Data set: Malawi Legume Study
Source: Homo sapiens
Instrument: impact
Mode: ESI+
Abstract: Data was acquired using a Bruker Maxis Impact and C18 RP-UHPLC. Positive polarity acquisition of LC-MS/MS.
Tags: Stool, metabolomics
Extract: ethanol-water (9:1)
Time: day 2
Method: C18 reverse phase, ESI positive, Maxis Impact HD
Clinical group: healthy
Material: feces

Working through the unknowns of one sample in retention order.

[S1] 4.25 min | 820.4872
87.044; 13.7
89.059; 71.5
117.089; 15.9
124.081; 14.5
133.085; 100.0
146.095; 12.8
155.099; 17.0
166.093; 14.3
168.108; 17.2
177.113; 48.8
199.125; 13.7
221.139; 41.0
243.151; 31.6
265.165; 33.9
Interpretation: Low-mass fragments fit 89.059 C4H9O2+, 87.044 C4H7O2+. No confident formula. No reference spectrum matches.

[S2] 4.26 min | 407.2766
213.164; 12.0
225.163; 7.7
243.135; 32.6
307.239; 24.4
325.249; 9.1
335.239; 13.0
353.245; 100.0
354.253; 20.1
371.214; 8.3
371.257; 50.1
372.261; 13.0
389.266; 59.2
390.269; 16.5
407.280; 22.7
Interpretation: [M+H]+ of C24H38O5; probably 3-alpha-7-beta-12-keto, CC(CCC(=O)O)C1CCC2C3C(O)CC4CC(O)CCC4(C)C3CC(=O)C12C or a near isomer. Likely class: Steroids and steroid derivatives. Confidence 0.72.
Peak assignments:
- 407.280 = C24H39O5+ (precursor)
- 389.266 = C24H37O4+ (loss of H2O)
- 371.257 = C24H35O3+ (loss of 2 H2O)
- 353.245 = C24H33O2+ (loss of 3 H2O)
- 335.239 = C24H31O+ (loss of H8O4)
- 213.164 = C16H21+
Chance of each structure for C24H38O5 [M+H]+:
- 3-alpha-7-beta-12-keto, CC(CCC(=O)O)C1CCC2C3C(O)CC4CC(O)CCC4(C)C3CC(=O)C12C 0.33
- 3alpha,12beta-Dihydroxy-11-oxo-5beta-cholan-24-oic Acid, CC(CCC(=O)O)C1CCC2C3CCC4CC(O)CCC4(C)C3C(=O)C(O)C12C 0.08
- CC(CCC(=O)O)C1CC(=O)C2C3CCC4CC(O)CCC4(C)C3CC(O)C12C 0.04
- CC(CCC(=O)O)C1CCC2C3C(=O)CC4CC(O)CCC4(C)C3C(O)CC12C 0.04
- other 0.51

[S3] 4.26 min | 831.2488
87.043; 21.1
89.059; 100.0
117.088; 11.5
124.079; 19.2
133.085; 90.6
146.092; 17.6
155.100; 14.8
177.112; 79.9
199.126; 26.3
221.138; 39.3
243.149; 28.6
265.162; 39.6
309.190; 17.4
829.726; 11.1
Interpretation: Low-mass fragments fit 89.059 C4H9O2+. No confident formula. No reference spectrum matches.

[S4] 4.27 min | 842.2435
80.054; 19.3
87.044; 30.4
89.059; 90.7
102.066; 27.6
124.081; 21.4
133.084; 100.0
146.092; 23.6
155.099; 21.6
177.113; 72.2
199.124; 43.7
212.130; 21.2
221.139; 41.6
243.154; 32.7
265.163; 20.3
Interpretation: Low-mass fragments fit 146.092 C5H12N3O2+, 89.059 C4H9O2+, 87.044 C4H7O2+. No confident formula. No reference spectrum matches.

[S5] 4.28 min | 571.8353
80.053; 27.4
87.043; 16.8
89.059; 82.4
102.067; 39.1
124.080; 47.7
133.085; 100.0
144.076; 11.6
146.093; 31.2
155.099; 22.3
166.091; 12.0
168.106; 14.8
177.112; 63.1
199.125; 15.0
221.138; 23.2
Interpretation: Low-mass fragments fit 89.059 C4H9O2+, 87.043 C4H7O2+. No confident formula. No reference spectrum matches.

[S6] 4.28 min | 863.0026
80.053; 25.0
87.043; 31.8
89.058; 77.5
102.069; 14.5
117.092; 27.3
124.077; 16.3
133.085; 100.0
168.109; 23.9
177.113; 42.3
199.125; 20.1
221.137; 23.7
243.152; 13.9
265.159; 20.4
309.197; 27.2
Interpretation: Low-mass fragments fit 117.092 C6H13O2+, 87.043 C4H7O2+. No confident formula. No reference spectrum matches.

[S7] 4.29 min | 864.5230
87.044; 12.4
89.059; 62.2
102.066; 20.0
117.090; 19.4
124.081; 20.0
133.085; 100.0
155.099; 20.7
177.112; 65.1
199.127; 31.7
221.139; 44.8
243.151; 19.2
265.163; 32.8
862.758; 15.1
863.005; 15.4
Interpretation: Low-mass fragments fit 102.066 C3H8N3O+, 89.059 C4H9O2+, 87.044 C4H7O2+. No confident formula. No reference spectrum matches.

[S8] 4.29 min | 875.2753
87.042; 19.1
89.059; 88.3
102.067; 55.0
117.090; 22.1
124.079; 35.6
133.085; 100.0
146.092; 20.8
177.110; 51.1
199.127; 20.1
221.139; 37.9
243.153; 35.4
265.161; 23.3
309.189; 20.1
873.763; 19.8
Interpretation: Low-mass fragments fit 89.059 C4H9O2+. No confident formula. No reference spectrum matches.

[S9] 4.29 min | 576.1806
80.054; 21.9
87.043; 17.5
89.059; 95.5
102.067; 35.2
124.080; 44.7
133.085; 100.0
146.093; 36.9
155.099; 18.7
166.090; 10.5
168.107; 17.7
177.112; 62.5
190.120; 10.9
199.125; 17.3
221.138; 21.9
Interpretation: Low-mass fragments fit 89.059 C4H9O2+, 87.043 C4H7O2+. No confident formula. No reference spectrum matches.

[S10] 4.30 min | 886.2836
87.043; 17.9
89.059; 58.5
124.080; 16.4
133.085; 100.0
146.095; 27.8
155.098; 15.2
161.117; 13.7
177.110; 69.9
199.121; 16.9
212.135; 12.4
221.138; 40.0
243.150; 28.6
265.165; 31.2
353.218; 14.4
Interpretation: Low-mass fragments fit 89.059 C4H9O2+, 87.043 C4H7O2+. No confident formula. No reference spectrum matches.

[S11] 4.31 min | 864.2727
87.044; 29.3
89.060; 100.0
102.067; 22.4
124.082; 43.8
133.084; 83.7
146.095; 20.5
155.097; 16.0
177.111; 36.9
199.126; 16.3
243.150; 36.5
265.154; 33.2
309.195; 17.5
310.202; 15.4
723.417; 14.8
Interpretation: Low-mass fragments fit 89.060 C4H9O2+, 87.044 C4H7O2+. No confident formula. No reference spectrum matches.

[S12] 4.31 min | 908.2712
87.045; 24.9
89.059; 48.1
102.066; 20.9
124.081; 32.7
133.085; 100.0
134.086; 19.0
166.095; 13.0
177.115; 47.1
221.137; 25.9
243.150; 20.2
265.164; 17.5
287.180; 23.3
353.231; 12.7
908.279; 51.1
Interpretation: Low-mass fragments fit 89.059 C4H9O2+, 87.045 C4H7O2+. No confident formula. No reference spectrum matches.

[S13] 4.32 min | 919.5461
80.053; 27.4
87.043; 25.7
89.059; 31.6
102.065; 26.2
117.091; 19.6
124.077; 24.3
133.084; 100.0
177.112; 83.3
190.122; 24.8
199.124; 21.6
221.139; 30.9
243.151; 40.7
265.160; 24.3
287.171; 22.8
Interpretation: Low-mass fragments fit 124.077 C7H10NO+, 102.065 C3H8N3O+, 89.059 C4H9O2+, 87.043 C4H7O2+. No confident formula. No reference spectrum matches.

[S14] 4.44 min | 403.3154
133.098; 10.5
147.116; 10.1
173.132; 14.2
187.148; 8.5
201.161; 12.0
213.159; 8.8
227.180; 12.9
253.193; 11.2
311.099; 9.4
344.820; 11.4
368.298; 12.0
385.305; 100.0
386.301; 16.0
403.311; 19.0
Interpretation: Tentative composition C21H43N2O5+. This scan alone may not settle the call. Confidence 0.72.
Peak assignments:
- 385.305 = C21H41N2O4+ (loss of H2O)
- 213.159 = C11H21N2O2+
- 201.161 = C10H21N2O2+
- 187.148 = C14H19+
- 173.132 = C13H17+
- 147.116 = C11H15+
- 133.098 = C5H13N2O2+

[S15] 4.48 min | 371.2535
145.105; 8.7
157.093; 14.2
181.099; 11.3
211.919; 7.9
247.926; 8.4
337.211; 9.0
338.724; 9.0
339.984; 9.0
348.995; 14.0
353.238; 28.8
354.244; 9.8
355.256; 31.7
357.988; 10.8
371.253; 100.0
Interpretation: Tentative composition C19H35N2O5+. This scan alone may not settle the call.
